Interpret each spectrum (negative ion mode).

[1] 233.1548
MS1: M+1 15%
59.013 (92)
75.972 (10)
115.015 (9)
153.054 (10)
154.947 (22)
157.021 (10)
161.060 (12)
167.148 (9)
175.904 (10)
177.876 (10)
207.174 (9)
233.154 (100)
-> The ion is C15H21O2-. This scan alone may not settle the call. Confidence 0.94. Eluted at 29 s. Energy setting: 35.
Annotated peaks: 233.154 C15H21O2- precursor; 161.060 C10H9O2-; 59.013 C2H3O2-

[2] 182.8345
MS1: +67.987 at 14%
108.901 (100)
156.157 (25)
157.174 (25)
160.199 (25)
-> Reads as inorganic or metal-containing ion. This scan alone may not settle the call. Confidence 0.78. Eluted at 31 s. Energy setting: 35.

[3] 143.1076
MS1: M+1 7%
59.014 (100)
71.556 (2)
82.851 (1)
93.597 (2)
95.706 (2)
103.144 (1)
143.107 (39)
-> Ion C8H15O2-, likely [M-H]- of C8H16O2; structure open. This scan alone may not settle the call. Confidence 0.75. Eluted at 40 s. Energy setting: 35.
Ranked candidates for C8H16O2 [M-H]-: Hexyl acetate, CCCCCCOC(C)=O: 22%; other: 78%
Annotated peaks: 143.107 C8H15O2- precursor; 59.014 C2H3O2-

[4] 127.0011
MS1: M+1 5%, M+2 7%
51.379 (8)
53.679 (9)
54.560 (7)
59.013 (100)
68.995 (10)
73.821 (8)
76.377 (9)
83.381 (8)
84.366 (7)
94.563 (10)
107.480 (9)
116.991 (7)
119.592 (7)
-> Best ion formula, uncertain: C3H2F3O2-. This scan alone may not settle the call. Much of the strong signal is not assigned to this ion. Eluted at 31 s. Energy setting: 35.

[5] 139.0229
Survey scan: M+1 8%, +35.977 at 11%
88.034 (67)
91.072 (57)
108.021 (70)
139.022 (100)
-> The ion is C6H4NO3-. What was isolated is the M+1 isotope of that ion. Eluted at 42 s. Energy setting: 35.

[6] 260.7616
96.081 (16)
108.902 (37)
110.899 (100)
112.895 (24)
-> Reads as inorganic or metal-containing ion. This scan alone may not settle the call. Confidence 0.78. Eluted at 38 s. Energy setting: 35.

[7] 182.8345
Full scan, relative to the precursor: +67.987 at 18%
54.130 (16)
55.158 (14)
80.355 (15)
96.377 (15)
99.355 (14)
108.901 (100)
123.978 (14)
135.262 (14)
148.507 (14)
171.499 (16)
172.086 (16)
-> Reads as inorganic or metal-containing ion. This scan alone may not settle the call. Confidence 0.78. Eluted at 42 s. Energy setting: 35.

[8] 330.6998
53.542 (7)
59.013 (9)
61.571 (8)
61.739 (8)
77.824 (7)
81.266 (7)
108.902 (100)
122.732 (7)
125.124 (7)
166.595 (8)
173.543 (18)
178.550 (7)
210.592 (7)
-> Reads as inorganic or metal-containing ion. This scan alone may not settle the call. Confidence 0.78. Eluted at 35 s. Energy setting: 35.

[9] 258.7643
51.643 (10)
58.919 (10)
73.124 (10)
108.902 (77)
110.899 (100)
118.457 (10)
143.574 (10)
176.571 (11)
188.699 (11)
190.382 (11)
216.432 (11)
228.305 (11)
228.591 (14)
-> Reads as inorganic or metal-containing ion. Confidence 0.80. Eluted at 35 s. Energy setting: 35.

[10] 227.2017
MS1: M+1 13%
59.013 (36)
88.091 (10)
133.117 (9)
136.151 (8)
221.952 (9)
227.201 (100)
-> Ion C14H27O2-, likely [M-H]- of C14H28O2; structure open. Confidence 0.73. Eluted at 36 s. Energy setting: 35.
Ranked candidates for C14H28O2 [M-H]-: Dodecyl acetate, CCCCCCCCCCCCOC(C)=O: 25%; dodecan-6-yl acetate, CCCCCCC(CCCCC)OC(C)=O: 4%; other: 71%
Annotated peaks: 227.201 C14H27O2- precursor; 59.013 C2H3O2-

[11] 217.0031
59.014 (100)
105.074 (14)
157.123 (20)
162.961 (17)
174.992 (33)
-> Precursor loses C2H2O to 174.992. No formula scored well. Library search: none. Eluted at 33 s. Energy setting: 35.

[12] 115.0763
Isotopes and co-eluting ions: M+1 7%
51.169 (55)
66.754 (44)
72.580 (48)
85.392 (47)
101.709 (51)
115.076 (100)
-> Best ion formula, uncertain: C6H11O2-. This scan alone may not settle the call. Much of the strong signal is not assigned to this ion. Eluted at 40 s. Energy setting: 35.

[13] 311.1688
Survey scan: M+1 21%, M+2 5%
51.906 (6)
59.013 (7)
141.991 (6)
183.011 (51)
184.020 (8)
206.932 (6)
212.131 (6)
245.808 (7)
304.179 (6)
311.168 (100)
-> Best ion formula, uncertain: C17H27O3S-. Confidence 0.61. Eluted at 27 s. Energy setting: 35.
Ranked candidates for C17H28O3S [M-H]-: 4-undecan-3-ylbenzenesulfonic acid, CCCCCCCCC(CC)c1ccc(S(=O)(=O)O)cc1: 16%; 4-undecylbenzenesulfonic acid, CCCCCCCCCCCc1ccc(S(=O)(=O)O)cc1: 11%; 4-undecan-2-ylbenzenesulfonic acid, CCCCCCCCCC(C)c1ccc(S(=O)(=O)O)cc1: 4%; C11-LAS, CCCCCCC(CCCC)c1ccc(S(=O)(=O)O)cc1: 4%; other: 65%
Annotated peaks: 311.168 C17H27O3S- precursor; 184.020 C8H8O3S-•; 183.011 C8H7O3S-; 59.013 C2H3O2-

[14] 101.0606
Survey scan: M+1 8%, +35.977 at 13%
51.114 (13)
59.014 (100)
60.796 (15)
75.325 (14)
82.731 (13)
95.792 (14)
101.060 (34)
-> Ion C5H9O2-, likely [M-H]- of C5H10O2; structure open. This scan alone may not settle the call. Confidence 0.72. Eluted at 41 s. Energy setting: 35.
Annotated peaks: 101.060 C5H9O2- precursor; 59.014 C2H3O2-

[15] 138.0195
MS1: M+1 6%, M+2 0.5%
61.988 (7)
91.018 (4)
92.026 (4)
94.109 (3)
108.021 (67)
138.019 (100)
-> Ion C6H4NO3-, likely [M-H]- of C6H5NO3; structure open. Eluted at 26 s. Energy setting: 35.

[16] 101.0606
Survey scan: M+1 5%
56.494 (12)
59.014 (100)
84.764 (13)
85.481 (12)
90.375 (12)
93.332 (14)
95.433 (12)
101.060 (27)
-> Ion C5H9O2-, likely [M-H]- of C5H10O2; structure open. This scan alone may not settle the call. Confidence 0.74. Eluted at 36 s. Energy setting: 35.
Annotated peaks: 101.060 C5H9O2- precursor; 59.014 C2H3O2-

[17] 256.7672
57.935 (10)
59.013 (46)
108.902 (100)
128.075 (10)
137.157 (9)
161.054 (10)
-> Reads as inorganic or metal-containing ion. This scan alone may not settle the call. Confidence 0.78. The spectrum may be mixed. Eluted at 43 s. Energy setting: 35.

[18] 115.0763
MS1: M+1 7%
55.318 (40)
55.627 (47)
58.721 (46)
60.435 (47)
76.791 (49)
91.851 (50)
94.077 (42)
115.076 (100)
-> Best ion formula, uncertain: C6H11O2-. This scan alone may not settle the call. Much of the strong signal is not assigned to this ion. Eluted at 29 s. Energy setting: 35.

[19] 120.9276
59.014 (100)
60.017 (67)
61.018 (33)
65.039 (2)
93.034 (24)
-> No formula scored well. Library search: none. The spectrum may be mixed. Eluted at 32 s. Energy setting: 35.

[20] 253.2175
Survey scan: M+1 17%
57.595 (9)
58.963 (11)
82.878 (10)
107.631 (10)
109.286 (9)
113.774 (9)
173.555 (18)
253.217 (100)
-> Best ion formula, uncertain: C16H29O2-. This scan alone may not settle the call. Eluted at 35 s. Energy setting: 35.

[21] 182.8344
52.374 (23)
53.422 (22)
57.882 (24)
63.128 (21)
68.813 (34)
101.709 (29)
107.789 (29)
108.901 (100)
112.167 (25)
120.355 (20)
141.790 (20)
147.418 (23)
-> Reads as inorganic or metal-containing ion. This scan alone may not settle the call. Confidence 0.78. Eluted at 37 s. Energy setting: 35.

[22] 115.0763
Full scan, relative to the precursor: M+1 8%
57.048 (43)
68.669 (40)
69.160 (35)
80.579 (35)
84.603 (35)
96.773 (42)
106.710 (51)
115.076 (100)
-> Best ion formula, uncertain: C6H11O2-. This scan alone may not settle the call. Much of the strong signal is not assigned to this ion. Eluted at 34 s. Energy setting: 35.

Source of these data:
Species: Vibrio cholerae
Instrument: Thermo Fusion Orbitrap
Method: hilic neg
Strain: N16961 background
Material: bacterial cells
Sample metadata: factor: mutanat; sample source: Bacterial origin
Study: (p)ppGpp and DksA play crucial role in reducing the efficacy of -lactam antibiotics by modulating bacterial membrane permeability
